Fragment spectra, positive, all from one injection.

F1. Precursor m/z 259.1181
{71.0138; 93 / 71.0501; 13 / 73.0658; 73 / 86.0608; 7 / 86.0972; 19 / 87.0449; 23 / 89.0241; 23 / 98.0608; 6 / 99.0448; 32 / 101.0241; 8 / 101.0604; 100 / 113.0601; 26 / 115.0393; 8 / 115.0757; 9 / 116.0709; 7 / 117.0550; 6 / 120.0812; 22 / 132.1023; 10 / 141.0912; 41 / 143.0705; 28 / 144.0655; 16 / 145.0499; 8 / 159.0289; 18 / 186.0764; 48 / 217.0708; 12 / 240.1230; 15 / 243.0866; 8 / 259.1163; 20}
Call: Losses from the precursor: C6H10O4 to 113.0601. Fragments with one fitting formula: 120.0812 C8H10N+, 117.0550 C5H9O3+, 116.0709 C5H10NO2+, 115.0393 C5H7O3+, 101.0604 C5H9O2+, 101.0241 C4H5O3+, 99.0448 C5H7O2+, 98.0608 C5H8NO+, 89.0241 C3H5O3+, 87.0449 C4H7O2+, 86.0972 C5H12N+, 86.0608 C4H8NO+, 73.0658 C4H9O+, 71.0501 C4H7O+, 71.0138 C3H3O2+. Possible markers: 120.0812 (phenylalanine immonium), 86.0972 (leucine or isoleucine immonium). No confident formula. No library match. tR 4.1 min.

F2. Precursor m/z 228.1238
{61.0117; 3 / 69.0346; 4 / 69.0709; 6 <C5H9+> / 73.0658; 10 <C4H9O+> / 85.0292; 4 / 86.0609; 100 <C4H8NO+> / 86.0972; 21 <C5H12N+> / 87.0449; 5 <C4H7O2+> / 87.0642; 4 / 95.0499; 8 <C6H7O+> / 101.0241; 4 / 101.0605; 15 <C5H9O2+> / 113.0602; 5 <C6H9O2+> / 114.0554; 4 <C5H8NO2+> / 114.9830; 6 / 115.0758; 7 <C6H11O2+> / 129.0552; 4 / 138.0553; 7 <C7H8NO2+ (loss of C4H10O2)> / 141.0915; 5 <C8H13O2+ (loss of C3H5NO2)> / 143.0706; 10 / 156.0657; 4 / 163.9403; 4 / 167.1068; 13 <C10H15O2+ (loss of CH3NO2)> / 169.0858; 3 / 171.0209; 9 / 181.1337; 3 / 181.9512; 4 / 204.9653; 5}
Call: Ion C11H18NO4+, likely [M+H]+ of C11H17NO4; structure open. (p = 0.74). tR 4.1 min.

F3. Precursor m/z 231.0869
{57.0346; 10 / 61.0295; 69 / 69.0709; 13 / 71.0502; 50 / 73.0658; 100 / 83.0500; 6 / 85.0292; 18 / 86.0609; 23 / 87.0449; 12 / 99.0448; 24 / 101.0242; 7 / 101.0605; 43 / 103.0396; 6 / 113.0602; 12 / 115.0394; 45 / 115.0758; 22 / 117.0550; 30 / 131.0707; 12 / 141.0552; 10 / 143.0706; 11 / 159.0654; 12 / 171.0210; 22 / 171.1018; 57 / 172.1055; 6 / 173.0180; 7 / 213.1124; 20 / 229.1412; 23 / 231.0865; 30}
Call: Losses from the precursor: C5H8O4 to 99.0448, C6H10O4 to 85.0292. Fragments with one fitting formula: 117.0550 C5H9O3+, 115.0394 C5H7O3+, 103.0396 C4H7O3+, 101.0605 C5H9O2+, 101.0242 C4H5O3+, 99.0448 C5H7O2+, 87.0449 C4H7O2+, 86.0609 C4H8NO+, 85.0292 C4H5O2+, 83.0500 C5H7O+, 73.0658 C4H9O+, 71.0502 C4H7O+, 69.0709 C5H9+, 61.0295 C2H5O2+, 57.0346 C3H5O+. No confident formula. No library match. tR 4.2 min.

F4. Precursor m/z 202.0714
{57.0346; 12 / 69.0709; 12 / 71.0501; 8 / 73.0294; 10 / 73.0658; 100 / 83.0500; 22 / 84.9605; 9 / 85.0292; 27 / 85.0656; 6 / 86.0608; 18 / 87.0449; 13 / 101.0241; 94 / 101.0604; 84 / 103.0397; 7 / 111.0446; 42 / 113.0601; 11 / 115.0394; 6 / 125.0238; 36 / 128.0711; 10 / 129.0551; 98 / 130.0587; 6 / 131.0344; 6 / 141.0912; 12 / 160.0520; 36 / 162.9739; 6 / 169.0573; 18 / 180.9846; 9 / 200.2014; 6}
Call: Losses from the precursor: C2H2O3 to 128.0711. Formula candidates: C8H12NO5+ (81% of fragment height). Assuming C8H12NO5+: peaks explained: 131.0344 C5H7O4+, 129.0551 C6H9O3+, 128.0711 C6H10NO2+, 125.0238 C6H5O3+, 115.0394 C5H7O3+, 113.0601 C6H9O2+, 111.0446 C6H7O2+, 103.0397 C4H7O3+, 101.0604 C5H9O2+, 101.0241 C4H5O3+, 87.0449 C4H7O2+, 86.0608 C4H8NO+, 85.0656 C5H9O+, 85.0292 C4H5O2+, 83.0500 C5H7O+, 73.0658 C4H9O+, 73.0294 C3H5O2+, 71.0501 C4H7O+, 69.0709 C5H9+, 57.0346 C3H5O+. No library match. tR 4.2 min.

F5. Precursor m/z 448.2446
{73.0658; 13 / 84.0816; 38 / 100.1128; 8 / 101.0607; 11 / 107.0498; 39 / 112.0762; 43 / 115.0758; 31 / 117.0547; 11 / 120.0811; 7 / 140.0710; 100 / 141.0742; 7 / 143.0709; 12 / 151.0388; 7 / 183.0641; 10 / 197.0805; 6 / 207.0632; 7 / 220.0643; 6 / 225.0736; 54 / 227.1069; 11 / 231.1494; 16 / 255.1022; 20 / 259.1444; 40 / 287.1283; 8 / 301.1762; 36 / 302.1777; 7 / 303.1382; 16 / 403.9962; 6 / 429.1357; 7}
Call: Fragments with one fitting formula: 120.0811 C8H10N+, 117.0547 C5H9O3+, 101.0607 C5H9O2+, 100.1128 C6H14N+, 84.0816 C5H10N+, 73.0658 C4H9O+. Possible markers: 84.0816 (lysine or pipecolate immonium). No confident formula. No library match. tR 4.2 min.

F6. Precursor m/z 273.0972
{71.0502; 3 / 73.0658; 100 <C4H9O+> / 74.0691; 4 / 85.0292; 86 <C4H5O2+> / 86.0325; 4 / 86.0609; 4 / 101.0241; 53 <C4H5O3+> / 101.0605; 57 <C5H9O2+> / 102.0275; 3 / 102.0640; 3 / 103.0397; 6 <C4H7O3+> / 111.0445; 4 / 113.0601; 6 <C6H9O2+> / 114.0918; 4 / 115.0758; 4 / 129.0188; 4 / 129.0552; 15 <C6H9O3+> / 131.0343; 3 / 143.0706; 5 / 155.0704; 15 <C8H11O3+> / 173.0811; 7 <C8H13O4+> / 183.0654; 10 <C9H11O4+ (loss of C3H6O3)> / 185.0809; 3 / 199.0601; 5 <C9H11O5+ (loss of C3H6O2)> / 201.0762; 27 <C9H13O5+ (loss of C3H4O2)> / 202.0798; 3 / 271.1152; 17 / 273.0966; 32 <precursor>}
Call: Ion formula probably C12H17O7+. (p = 0.72). tR 4.2 min.

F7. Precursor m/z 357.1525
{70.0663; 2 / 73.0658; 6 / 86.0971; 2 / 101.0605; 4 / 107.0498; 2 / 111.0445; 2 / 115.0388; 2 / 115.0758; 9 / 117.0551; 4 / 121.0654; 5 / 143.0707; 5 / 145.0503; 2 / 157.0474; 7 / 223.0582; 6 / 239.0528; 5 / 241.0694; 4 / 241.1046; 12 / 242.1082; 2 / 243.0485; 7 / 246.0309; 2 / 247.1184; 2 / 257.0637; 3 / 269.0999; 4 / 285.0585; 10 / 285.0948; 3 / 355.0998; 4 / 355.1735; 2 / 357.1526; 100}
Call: Fragments with one fitting formula: 117.0551 C5H9O3+, 115.0388 C5H7O3+, 101.0605 C5H9O2+, 86.0971 C5H12N+, 73.0658 C4H9O+, 70.0663 C4H8N+. Possible markers: 70.0663 (proline immonium). No confident formula. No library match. tR 4.2 min.

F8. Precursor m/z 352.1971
{57.0346; 6 <C3H5O+> / 69.0709; 6 <C5H9+> / 71.0501; 3 / 73.0658; 14 <C4H9O+> / 101.0240; 4 / 101.0605; 9 <C5H9O2+> / 107.0499; 3 / 111.0446; 5 <C6H7O2+> / 115.0758; 32 <C6H11O2+> / 117.0551; 100 <C5H9O3+> / 118.0584; 8 / 120.0815; 3 / 129.0551; 11 <C6H9O3+> / 135.0657; 5 <C5H11O4+> / 141.0914; 3 / 143.0707; 15 / 145.0499; 6 <C6H9O4+> / 155.0703; 7 <C8H11O3+> / 171.0651; 5 <C8H11O4+> / 173.0811; 6 <C8H13O4+> / 175.0607; 4 / 183.0653; 9 <C9H11O4+> / 187.0605; 4 / 201.1126; 6 <C10H17O4+> / 217.0706; 5 / 245.1020; 5 / 292.0961; 4 / 317.1237; 4}
Call: Ion formula probably C15H30NO8+. This spectrum alone may not be enough to confirm it. (p = 0.76). tR 4.2 min.

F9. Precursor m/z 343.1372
{73.0658; 9 <C4H9O+> / 85.0293; 4 <C4H5O2+> / 86.0974; 3 / 101.0240; 3 <C4H5O3+> / 101.0605; 7 <C5H9O2+> / 111.0445; 11 <C6H7O2+> / 115.0758; 9 <C6H11O2+> / 117.0552; 4 <C5H9O3+> / 127.0758; 6 <C7H11O2+> / 129.0553; 3 <C6H9O3+> / 141.0913; 3 <C8H13O2+> / 143.0707; 11 / 144.0740; 3 / 145.0499; 5 <C6H9O4+> / 155.0698; 3 <C8H11O3+> / 171.0654; 8 <C8H11O4+> / 181.0862; 2 <C10H13O3+> / 185.0420; 3 <C6H10NaO5+> / 185.0801; 2 <C7H14NaO4+> / 227.0889; 9 <C9H16NaO5+> / 255.0858; 4 / 257.0996; 12 <C10H18NaO6+ (loss of C4H6O2)> / 271.0791; 14 <C10H16NaO7+ (loss of C4H8O)> / 317.0588; 5 / 327.1052; 34 <C13H20NaO8+ (loss of CH4)> / 327.1400; 3 / 341.1207; 3 / 343.1365; 100 <precursor>}
Call: Ion formula probably C14H24NaO8+. This spectrum alone may not be enough to confirm it. (p = 0.62). tR 4.2 min.

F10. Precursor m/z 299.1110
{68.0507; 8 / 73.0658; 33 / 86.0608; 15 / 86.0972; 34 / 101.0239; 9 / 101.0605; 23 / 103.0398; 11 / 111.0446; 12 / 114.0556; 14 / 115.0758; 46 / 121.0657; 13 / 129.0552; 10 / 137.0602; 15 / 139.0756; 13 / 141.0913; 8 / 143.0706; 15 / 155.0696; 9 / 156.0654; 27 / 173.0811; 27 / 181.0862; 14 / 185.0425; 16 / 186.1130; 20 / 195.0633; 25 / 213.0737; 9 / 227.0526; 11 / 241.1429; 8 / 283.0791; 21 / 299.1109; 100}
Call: Losses from the precursor: C6H10O5 to 137.0602. Fragments with one fitting formula: 121.0657 C8H9O+, 114.0556 C5H8NO2+, 103.0398 C4H7O3+, 101.0605 C5H9O2+, 101.0239 C4H5O3+, 86.0972 C5H12N+, 86.0608 C4H8NO+, 73.0658 C4H9O+, 68.0507 C4H6N+. Possible markers: 86.0972 (leucine or isoleucine immonium). No confident formula. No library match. tR 4.2 min.

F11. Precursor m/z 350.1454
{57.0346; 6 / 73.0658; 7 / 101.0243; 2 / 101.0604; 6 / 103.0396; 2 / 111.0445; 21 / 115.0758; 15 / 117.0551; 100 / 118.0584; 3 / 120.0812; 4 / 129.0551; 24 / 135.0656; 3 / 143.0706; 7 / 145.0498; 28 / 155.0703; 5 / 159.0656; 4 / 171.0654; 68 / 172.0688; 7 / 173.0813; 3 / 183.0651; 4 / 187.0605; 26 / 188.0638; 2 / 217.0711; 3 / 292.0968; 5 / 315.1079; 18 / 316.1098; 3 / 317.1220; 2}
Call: Fragments with one fitting formula: 117.0551 C5H9O3+, 73.0658 C4H9O+, 57.0346 C3H5O+. No confident formula. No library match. tR 4.2 min.

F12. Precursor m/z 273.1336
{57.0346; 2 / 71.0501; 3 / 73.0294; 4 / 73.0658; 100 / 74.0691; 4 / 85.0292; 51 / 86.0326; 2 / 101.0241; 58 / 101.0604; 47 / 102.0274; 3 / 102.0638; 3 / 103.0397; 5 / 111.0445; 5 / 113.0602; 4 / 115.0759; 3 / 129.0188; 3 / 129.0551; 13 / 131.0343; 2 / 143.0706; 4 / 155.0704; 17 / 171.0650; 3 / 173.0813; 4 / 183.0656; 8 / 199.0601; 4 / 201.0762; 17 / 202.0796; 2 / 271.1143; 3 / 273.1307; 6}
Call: Formula candidates: C13H21O6+ (92% of fragment height). Top candidate: [M+H]+ of C13H20O6. Assuming C13H21O6+: fragments: 201.0762 C9H13O5+, 183.0656 C9H11O4+, 173.0813 C8H13O4+, 155.0704 C8H11O3+, 129.0551 C6H9O3+, 111.0445 C6H7O2+, 103.0397 C4H7O3+, 101.0604 C5H9O2+, 101.0241 C4H5O3+, 85.0292 C4H5O2+, 73.0658 C4H9O+. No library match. tR 4.3 min.

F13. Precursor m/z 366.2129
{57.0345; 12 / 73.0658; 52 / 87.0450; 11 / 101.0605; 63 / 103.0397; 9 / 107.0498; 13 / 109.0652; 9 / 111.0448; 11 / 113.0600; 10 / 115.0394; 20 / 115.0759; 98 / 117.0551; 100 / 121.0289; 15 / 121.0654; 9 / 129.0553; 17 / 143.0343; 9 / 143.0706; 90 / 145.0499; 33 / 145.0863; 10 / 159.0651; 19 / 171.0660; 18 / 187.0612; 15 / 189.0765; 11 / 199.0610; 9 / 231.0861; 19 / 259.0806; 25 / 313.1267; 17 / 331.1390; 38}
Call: Formula candidates: C16H32NO8+ (82% of fragment height). Top candidate: [M+NH4]+ of C16H28O8. Assuming C16H32NO8+: fragment formulas: 199.0610 C9H11O5+, 189.0765 C8H13O5+, 187.0612 C8H11O5+, 171.0660 C8H11O4+, 159.0651 C7H11O4+, 145.0863 C7H13O3+, 145.0499 C6H9O4+, 143.0343 C6H7O4+, 129.0553 C6H9O3+, 121.0654 C8H9O+, 121.0289 C7H5O2+, 117.0551 C5H9O3+, 115.0759 C6H11O2+, 115.0394 C5H7O3+, 113.0600 C6H9O2+, 111.0448 C6H7O2+, 109.0652 C7H9O+, 107.0498 C7H7O+, 103.0397 C4H7O3+, 101.0605 C5H9O2+, 87.0450 C4H7O2+, 73.0658 C4H9O+, 57.0345 C3H5O+. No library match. tR 4.3 min.

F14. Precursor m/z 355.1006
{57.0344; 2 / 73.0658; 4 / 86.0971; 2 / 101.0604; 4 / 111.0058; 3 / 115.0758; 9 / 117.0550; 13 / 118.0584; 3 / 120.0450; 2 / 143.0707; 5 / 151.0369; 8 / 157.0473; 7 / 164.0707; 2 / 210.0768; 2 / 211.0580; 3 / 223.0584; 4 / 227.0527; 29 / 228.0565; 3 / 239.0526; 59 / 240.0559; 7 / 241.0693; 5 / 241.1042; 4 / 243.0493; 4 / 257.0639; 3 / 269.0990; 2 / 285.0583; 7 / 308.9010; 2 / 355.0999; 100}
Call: Fragments with one fitting formula: 117.0550 C5H9O3+, 73.0658 C4H9O+. No confident formula. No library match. tR 4.3 min.

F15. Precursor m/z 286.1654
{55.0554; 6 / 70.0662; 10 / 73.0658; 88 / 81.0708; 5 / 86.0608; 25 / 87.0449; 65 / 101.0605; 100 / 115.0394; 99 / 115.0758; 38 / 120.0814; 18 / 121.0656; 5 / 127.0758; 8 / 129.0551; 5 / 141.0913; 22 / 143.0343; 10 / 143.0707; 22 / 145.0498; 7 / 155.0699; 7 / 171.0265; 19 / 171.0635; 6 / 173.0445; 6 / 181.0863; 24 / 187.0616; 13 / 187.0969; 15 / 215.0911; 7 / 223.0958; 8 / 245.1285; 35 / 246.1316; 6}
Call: Formula candidates: C14H24NO5+ (90% of fragment height). Assuming C14H24NO5+: assigned ions: 223.0958 C12H15O4+, 215.0911 C10H15O5+, 187.0969 C9H15O4+, 187.0616 C8H11O5+, 181.0863 C10H13O3+, 173.0445 C7H9O5+, 155.0699 C8H11O3+, 145.0498 C6H9O4+, 143.0343 C6H7O4+, 141.0913 C8H13O2+, 129.0551 C6H9O3+, 127.0758 C7H11O2+, 121.0656 C8H9O+, 120.0814 C8H10N+, 115.0758 C6H11O2+, 115.0394 C5H7O3+, 101.0605 C5H9O2+, 87.0449 C4H7O2+, 86.0608 C4H8NO+, 81.0708 C6H9+, 73.0658 C4H9O+, 70.0662 C4H8N+, 55.0554 C4H7+. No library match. tR 4.3 min.

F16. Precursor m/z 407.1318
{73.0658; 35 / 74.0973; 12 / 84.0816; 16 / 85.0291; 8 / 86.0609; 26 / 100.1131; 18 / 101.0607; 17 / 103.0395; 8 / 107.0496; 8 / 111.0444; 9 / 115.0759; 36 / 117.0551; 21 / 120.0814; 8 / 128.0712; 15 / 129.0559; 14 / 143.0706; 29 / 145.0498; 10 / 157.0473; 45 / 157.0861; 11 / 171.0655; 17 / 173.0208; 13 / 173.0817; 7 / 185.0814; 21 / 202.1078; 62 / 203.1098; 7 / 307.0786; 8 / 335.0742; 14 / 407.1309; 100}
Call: Fragments with one fitting formula: 129.0559 C6H9O3+, 120.0814 C8H10N+, 117.0551 C5H9O3+, 103.0395 C4H7O3+, 101.0607 C5H9O2+, 100.1131 C6H14N+, 86.0609 C4H8NO+, 85.0291 C4H5O2+, 84.0816 C5H10N+, 74.0973 C4H12N+, 73.0658 C4H9O+. Possible markers: 84.0816 (lysine or pipecolate immonium). No confident formula. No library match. tR 4.3 min.

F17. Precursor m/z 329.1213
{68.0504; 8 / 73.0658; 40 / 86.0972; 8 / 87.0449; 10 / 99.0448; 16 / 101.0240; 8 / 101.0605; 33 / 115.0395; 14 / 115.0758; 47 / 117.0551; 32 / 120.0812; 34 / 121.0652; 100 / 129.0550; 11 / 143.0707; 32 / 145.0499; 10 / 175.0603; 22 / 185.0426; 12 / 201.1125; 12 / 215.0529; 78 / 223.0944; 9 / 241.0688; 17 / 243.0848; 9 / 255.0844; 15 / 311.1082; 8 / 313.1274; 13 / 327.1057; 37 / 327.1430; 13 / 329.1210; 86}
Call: Fragments with one fitting formula: 120.0812 C8H10N+, 117.0551 C5H9O3+, 115.0395 C5H7O3+, 101.0605 C5H9O2+, 101.0240 C4H5O3+, 99.0448 C5H7O2+, 87.0449 C4H7O2+, 86.0972 C5H12N+, 73.0658 C4H9O+, 68.0504 C4H6N+. Possible markers: 120.0812 (phenylalanine immonium). Formula candidates: C13H22NaO8+ (91% of fragment height). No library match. tR 4.3 min.

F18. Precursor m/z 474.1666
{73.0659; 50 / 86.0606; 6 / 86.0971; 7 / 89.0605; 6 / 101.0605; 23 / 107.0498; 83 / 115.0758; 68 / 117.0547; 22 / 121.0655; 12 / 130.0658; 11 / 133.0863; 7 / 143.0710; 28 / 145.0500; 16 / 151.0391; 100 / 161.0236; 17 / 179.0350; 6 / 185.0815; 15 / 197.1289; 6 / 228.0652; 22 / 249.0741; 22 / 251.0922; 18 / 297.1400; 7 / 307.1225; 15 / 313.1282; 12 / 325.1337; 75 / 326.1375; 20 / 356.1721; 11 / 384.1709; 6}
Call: Fragments with one fitting formula: 130.0658 C9H8N+, 117.0547 C5H9O3+, 101.0605 C5H9O2+, 89.0605 C4H9O2+, 86.0971 C5H12N+, 86.0606 C4H8NO+, 73.0659 C4H9O+. No confident formula. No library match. tR 4.3 min.

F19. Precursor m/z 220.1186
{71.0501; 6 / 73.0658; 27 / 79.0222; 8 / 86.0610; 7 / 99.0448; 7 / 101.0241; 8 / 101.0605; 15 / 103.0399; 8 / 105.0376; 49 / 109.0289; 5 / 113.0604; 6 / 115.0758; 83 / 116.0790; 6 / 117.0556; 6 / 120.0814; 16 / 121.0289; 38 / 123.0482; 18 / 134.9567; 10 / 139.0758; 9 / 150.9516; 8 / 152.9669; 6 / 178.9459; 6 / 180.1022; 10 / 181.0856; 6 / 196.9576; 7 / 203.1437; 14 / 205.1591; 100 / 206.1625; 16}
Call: Ion formula probably C9H18NO5+. tR 4.3 min.

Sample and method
Sample origin: Fusarium fujikuroi
Acquired on: Q Exactive
Medium: high-nitrogen ICI medium (60 mM NH4NO3)
Material: culture extract
Treatment: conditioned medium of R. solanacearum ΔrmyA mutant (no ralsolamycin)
Title: Fusarium
